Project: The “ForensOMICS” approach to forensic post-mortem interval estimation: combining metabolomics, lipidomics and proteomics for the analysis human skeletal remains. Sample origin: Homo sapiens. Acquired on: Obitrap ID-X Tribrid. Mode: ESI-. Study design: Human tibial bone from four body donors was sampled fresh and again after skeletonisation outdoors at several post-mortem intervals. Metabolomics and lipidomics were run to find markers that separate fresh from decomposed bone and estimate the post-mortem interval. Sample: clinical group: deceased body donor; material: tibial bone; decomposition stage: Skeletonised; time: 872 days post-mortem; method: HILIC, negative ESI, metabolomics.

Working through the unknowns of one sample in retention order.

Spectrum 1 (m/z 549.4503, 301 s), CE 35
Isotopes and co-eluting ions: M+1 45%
strong (>30%): 255.2314 [C16H31O2-] 293.2109 [C18H29O3-] 311.2215 [C18H31O4-] 549.4499 [precursor]
medium (5-30%): 104.9120 303.8982 326.0073 467.0752 523.9204 544.9534
Result: Best ion formula, uncertain: C34H61O5-.

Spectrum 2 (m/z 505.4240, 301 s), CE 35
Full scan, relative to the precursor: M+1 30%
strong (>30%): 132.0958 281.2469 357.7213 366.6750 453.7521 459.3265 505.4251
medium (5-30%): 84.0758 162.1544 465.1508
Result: Best ion formula, uncertain: C32H57O4-. This scan alone may not settle the call. Much of the strong signal is not assigned to this ion.

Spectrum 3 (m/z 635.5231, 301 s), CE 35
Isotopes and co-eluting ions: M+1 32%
strong (>30%): 281.2473 [C18H33O2-] 635.5236 [precursor]
medium (5-30%): 217.9113 228.9389 248.9017 353.2679 [C21H37O4-] 420.6976 502.2664 594.8204 625.9038
Result: Best ion formula, uncertain: C39H71O6-.

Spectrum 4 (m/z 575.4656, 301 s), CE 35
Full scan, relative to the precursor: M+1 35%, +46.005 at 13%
strong (>30%): 281.2471 [C18H33O2-] 575.4662 [precursor]
medium (5-30%): 171.1017 [C9H15O3-] 293.2108 [C18H29O3-] 311.2211 [C18H31O4-]
weak (<5%): 211.1326 275.1995 279.2312 309.0012 313.2351
Result: Best ion formula, uncertain: C36H63O5-. Likely class: Fatty Acyls.

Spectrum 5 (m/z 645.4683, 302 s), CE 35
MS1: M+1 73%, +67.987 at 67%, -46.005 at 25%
strong (>30%): 281.2475 295.2270 645.4692 [precursor]
medium (5-30%): 103.9292 419.8180 509.3317 559.4746 [C36H63O4- loss of CH3NaO3] 577.9320 617.8546 637.8325
Result: Best ion formula, uncertain: C37H66NaO7-. Another ion of the same compound would help confirm this.

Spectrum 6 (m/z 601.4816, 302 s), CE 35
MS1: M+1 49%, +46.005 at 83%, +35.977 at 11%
strong (>30%): 277.2160 [C18H29O2-] 279.2320 [C18H31O2-] 281.2474 [C18H33O2-] 319.2262 [C20H31O3-] 601.4818 [precursor]
medium (5-30%): 275.2006 [C18H27O2-] 284.0393 295.8824 417.4408 555.4398 [C36H59O4- loss of C2H6O]
Result: Composition C38H65O5-; not identified further. This scan alone may not settle the call.

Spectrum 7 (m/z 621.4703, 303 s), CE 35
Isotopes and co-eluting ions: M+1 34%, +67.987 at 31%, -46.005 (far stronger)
strong (>30%): 281.2471 [C18H33O2-] 293.2107 [C18H29O3-] 311.2211 [C18H31O4-] 575.4657 [C36H63O5- loss of CH2O2]
medium (5-30%): 171.1018 [C9H15O3-] 275.2004 [C18H27O2-]
weak (<5%): 139.1121 185.1173 255.2315 553.4857
Result: Best ion formula, uncertain: C37H65O7-.

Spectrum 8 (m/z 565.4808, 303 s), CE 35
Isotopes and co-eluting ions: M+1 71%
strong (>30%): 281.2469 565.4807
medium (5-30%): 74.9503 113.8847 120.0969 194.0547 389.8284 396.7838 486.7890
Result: Best ion formula, uncertain: C35H65O5-. This scan alone may not settle the call. Much of the strong signal is not assigned to this ion.

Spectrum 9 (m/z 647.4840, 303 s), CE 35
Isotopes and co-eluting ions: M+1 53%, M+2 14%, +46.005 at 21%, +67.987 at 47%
strong (>30%): 281.2471 297.2421 579.4973 601.4796 [C36H66NaO5- loss of CH2O2] 647.4849 [precursor]
medium (5-30%): 315.2546 [C18H35O4-] 319.2263 423.9935 448.6574 524.7774
Result: Best ion formula, uncertain: C37H68NaO7-. Another ion of the same compound would help confirm this.

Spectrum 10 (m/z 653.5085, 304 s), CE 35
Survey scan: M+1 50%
strong (>30%): 104.9643 241.2166 [C15H29O2-] 381.2750 [C21H37N2O4-] 411.2824 [C22H39N2O5-] 653.5106 [precursor]
medium (5-30%): 89.0580 496.4016 [C29H54NO5-] 561.9900 642.3273
Result: Best ion formula, uncertain: C37H69N2O7-.
Candidates for C37H70N2O7 [M-H]-, with the chance of each: CC(C)CCCCCCCCCCCC(=O)OC(CCCCCCCCCCCC(C)C)CC(=O)NCC(=O)NC(CO)C(=O)O, p=0.40 | NAGlySer 15:0/17:0, CCCCCCCCCCCCCCC(=O)OC(CCCCCCCC)CCCCCCCC(=O)NCC(=O)NC(CO)C(=O)O, p=0.14 | CCCC(C)CCCCCCCCCC(CC(=O)NCC(=O)NC(CO)C(=O)O)OC(=O)CCCCCCCCCCCC(C)C, p=0.06 | not listed, p=0.40

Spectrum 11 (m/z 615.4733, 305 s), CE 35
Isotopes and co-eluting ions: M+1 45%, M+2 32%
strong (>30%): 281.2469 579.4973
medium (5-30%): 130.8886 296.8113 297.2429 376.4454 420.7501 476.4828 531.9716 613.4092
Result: Best ion formula, uncertain: C36H68ClO5-. Another ion of the same compound would help confirm this.

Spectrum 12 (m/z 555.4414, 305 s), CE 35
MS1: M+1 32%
strong (>30%): 277.2160 [C18H29O2-] 279.2310 [C18H31O2-]
medium (5-30%): 212.0324 298.2464 494.4309 517.0173
Result: Best ion formula, uncertain: C36H59O4-. Likely class: Fatty Acyls.

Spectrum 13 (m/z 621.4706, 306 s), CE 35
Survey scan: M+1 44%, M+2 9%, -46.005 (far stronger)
strong (>30%): 281.2473 [C18H33O2-] 293.2109 [C18H29O3-] 575.4658 [C36H63O5- loss of CH2O2]
medium (5-30%): 171.1019 [C9H15O3-] 275.2004 [C18H27O2-] 311.2213 [C18H31O4-]
weak (<5%): 185.1174
Result: Best ion formula, uncertain: C37H65O7-.

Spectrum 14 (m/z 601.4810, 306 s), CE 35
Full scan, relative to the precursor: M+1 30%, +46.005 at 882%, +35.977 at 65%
strong (>30%): 277.2162 [C18H29O2-] 279.2316 [C18H31O2-] 281.2469 [C18H33O2-] 319.2261 [C20H31O3-] 601.4820 [precursor]
medium (5-30%): 167.1807 [C12H23-] 275.2012 [C18H27O2-] 429.9166 477.1755 572.0073
Result: Ion C38H65O5-, likely [M-H]- of C38H66O5; structure open. This scan alone may not settle the call.

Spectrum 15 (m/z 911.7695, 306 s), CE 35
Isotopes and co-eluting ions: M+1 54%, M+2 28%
strong (>30%): 281.2470 [C18H33O2-] 297.2419 [C18H33O3-] 579.4972 [C36H67O5-]
medium (5-30%): 126.0150 194.9453 197.0588 [C13H9O2-] 258.1266 513.0769 620.3531 635.5683
Result: Best ion formula, uncertain: C58H103O7-.

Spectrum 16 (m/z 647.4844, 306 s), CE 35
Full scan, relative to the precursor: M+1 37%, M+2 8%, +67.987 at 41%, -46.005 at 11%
strong (>30%): 281.2472 297.2419 579.4974 601.4789 [C36H66NaO5- loss of CH2O2] 647.4847 [precursor]
medium (5-30%): 315.2528 [C18H35O4-]
weak (<5%): 104.9545 279.2311 337.2352 450.6507
Result: Best ion formula, uncertain: C37H68NaO7-. Another ion of the same compound would help confirm this.

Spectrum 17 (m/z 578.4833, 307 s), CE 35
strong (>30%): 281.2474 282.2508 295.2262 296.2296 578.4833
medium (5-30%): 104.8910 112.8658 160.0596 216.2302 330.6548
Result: Best ion formula, uncertain: C36H65O5-. What was isolated is the M+1 isotope of that ion.

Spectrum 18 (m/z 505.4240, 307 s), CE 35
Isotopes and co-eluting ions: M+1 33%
strong (>30%): 146.1429 225.1845 [C14H25O2-] 251.1998 [C16H27O2-] 253.2162 [C16H29O2-] 261.9074 279.2311 [C18H31O2-] 407.0175 454.6621 505.4266 [precursor]
Result: Ion C32H57O4-, likely [M-H]- of C32H58O4; structure open.
Candidates for C32H58O4 [M-H]-, with the chance of each: 8-[(Z)-tetradec-9-enoyl]oxyoctadec-9-enoic acid, CCCCC=CCCCCCCCC(=O)OC(C=CCCCCCCCC)CCCCCCC(=O)O, p=0.22 | 8-[(Z)-hexadec-9-enoyl]oxyhexadec-9-enoic acid, CCCCCCC=CCCCCCCCC(=O)OC(C=CCCCCCC)CCCCCCC(=O)O, p=0.10 | 3-[(9Z,12Z)-octadeca-9,12-dienoyl]oxytetradecanoic acid, CCCCCC=CCC=CCCCCCCCC(=O)OC(CCCCCCCCCCC)CC(=O)O, p=0.10 | 4-[(9Z,12Z)-octadeca-9,12-dienoyl]oxytetradecanoic acid, CCCCCC=CCC=CCCCCCCCC(=O)OC(CCCCCCCCCC)CCC(=O)O, p=0.06 | 5-[(9Z,12Z)-octadeca-9,12-dienoyl]oxytetradecanoic acid, CCCCCC=CCC=CCCCCCCCC(=O)OC(CCCCCCCCC)CCCC(=O)O, p=0.06 | not listed, p=0.46

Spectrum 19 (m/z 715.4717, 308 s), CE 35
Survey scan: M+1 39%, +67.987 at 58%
strong (>30%): 112.9858 [C2F3O2-] 281.2492 [C18H33O2-] 297.2441 [C18H33O3-] 647.4888
medium (5-30%): 302.3715 315.2545 [C18H35O4-] 561.9476 579.4994 601.4836 699.0947
Result: Ion C40H66F3O7-, likely [M+CF3COO]- of C38H66O5; structure open. Another ion of the same compound would help confirm this.

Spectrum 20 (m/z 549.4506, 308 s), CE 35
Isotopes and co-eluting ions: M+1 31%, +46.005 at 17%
strong (>30%): 255.2316 [C16H31O2-] 293.2112 [C18H29O3-] 311.2212 [C18H31O4-] 549.4504 [precursor]
medium (5-30%): 106.9058 131.0253 168.1492 201.2330 472.4883 513.1936
Result: Best ion formula, uncertain: C34H61O5-. This scan alone may not settle the call.

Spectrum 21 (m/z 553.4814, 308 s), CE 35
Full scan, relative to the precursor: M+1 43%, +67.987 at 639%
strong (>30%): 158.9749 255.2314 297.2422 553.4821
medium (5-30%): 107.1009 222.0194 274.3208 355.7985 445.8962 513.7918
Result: Best ion formula, uncertain: C34H65O5-.

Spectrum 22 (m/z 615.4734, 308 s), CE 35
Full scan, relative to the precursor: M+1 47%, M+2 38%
strong (>30%): 281.2469 [C18H33O2-] 297.2414 [C18H33O3-] 579.4977 [C36H67O5- loss of HCl]
medium (5-30%): 311.2970 [C20H39O2-] 338.4007
Result: Best ion formula, uncertain: C36H68ClO5-. Another ion of the same compound would help confirm this.

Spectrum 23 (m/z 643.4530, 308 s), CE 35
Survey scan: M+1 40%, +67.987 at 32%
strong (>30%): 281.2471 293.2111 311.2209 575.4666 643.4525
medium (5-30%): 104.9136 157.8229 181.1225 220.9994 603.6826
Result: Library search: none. Tentative formulas, best first: C34H63N2O9- (score 0.27, explains 72%); C39H63O7- (score 0.17, explains 72%).

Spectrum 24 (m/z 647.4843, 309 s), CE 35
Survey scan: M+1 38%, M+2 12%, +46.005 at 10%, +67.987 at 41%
strong (>30%): 281.2472 297.2419 579.4966 601.4792 [C36H66NaO5- loss of CH2O2] 647.4848 [precursor]
medium (5-30%): 279.2318 315.2526 [C18H35O4-]
weak (<5%): 185.8348 237.2960 511.8232
Result: Best ion formula, uncertain: C37H68NaO7-. Another ion of the same compound would help confirm this.

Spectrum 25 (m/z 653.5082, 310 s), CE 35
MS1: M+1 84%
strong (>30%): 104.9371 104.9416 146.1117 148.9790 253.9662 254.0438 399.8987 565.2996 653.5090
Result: Reads as inorganic or metal-containing ion.

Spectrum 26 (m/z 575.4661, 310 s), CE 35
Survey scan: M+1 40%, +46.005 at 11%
strong (>30%): 281.2472 [C18H33O2-] 293.2108 [C18H29O3-] 311.2213 [C18H31O4-] 575.4656 [precursor]
medium (5-30%): 171.1017 [C9H15O3-]
weak (<5%): 185.1175 211.1328 275.2003 [C18H27O2-]
Result: Best ion formula, uncertain: C36H63O5-. Likely class: Fatty Acyls.

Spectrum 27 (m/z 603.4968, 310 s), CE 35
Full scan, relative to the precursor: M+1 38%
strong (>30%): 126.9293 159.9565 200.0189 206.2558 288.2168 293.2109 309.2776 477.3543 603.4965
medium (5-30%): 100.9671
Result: Composition C38H67O5-; not identified further. This scan alone may not settle the call.

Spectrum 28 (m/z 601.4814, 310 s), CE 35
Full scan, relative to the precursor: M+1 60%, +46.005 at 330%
strong (>30%): 164.0605 277.2159 [C18H29O2-] 279.2310 [C18H31O2-] 281.2466 [C18H33O2-] 302.7404 316.8504 319.2253 [C20H31O3-] 505.3270 560.2193 601.4825 [precursor]
Result: Ion C38H65O5-, likely [M-H]- of C38H66O5; structure open.

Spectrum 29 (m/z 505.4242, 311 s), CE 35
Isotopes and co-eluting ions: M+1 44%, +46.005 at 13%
strong (>30%): 164.9261 225.1840 [C14H25O2-] 251.1999 [C16H27O2-] 253.2158 [C16H29O2-] 505.4259 [precursor]
medium (5-30%): 201.8528 300.8989 441.9728
Result: Best ion formula, uncertain: C32H57O4-.

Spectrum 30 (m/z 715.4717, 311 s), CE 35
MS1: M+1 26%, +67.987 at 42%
strong (>30%): 112.9854 [C2F3O2-] 281.2474 297.2438 [C18H33O3-] 516.2704 601.4790 647.4881
medium (5-30%): 156.8086 164.8130 504.1897 579.4994
Result: Ion C40H66F3O7-, likely [M+CF3COO]- of C38H66O5; structure open. Another ion of the same compound would help confirm this.

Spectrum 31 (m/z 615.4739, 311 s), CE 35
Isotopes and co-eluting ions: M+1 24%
strong (>30%): 104.9211 105.9905 212.9299 269.9344 279.3072 [C20H39-] 281.2470 [C18H33O2-] 349.4326 457.4761 [C33H61-] 504.1510 579.4966 [C36H67O5- loss of HCl]
Result: Ion C36H68ClO5-, likely [M+Cl]- of C36H68O5; structure open. Another ion of the same compound would help confirm this.

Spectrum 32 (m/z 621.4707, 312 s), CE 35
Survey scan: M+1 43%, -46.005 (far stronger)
strong (>30%): 281.2472 [C18H33O2-] 293.2108 [C18H29O3-] 311.2213 [C18H31O4-] 575.4656 [C36H63O5- loss of CH2O2]
medium (5-30%): 171.1018 [C9H15O3-] 211.1329 [C12H19O3-]
weak (<5%): 197.1177 275.2004
Result: Best ion formula, uncertain: C37H65O7-.

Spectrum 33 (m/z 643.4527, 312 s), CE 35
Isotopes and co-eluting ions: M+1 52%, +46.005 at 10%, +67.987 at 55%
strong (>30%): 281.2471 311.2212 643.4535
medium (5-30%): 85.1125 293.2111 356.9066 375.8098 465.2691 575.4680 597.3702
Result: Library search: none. Tentative formulas, best first: C39H63O7- (score 0.17, explains 54%).

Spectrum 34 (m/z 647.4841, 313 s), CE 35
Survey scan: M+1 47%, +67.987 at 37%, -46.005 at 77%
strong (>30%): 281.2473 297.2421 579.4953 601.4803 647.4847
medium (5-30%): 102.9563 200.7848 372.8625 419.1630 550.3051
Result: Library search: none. Tentative formulas, best first: C34H67N2O9- (score 0.45, explains 54%); C39H67O7- (score 0.17, explains 54%). Mass differences fit CH2O2 to 601.4803.
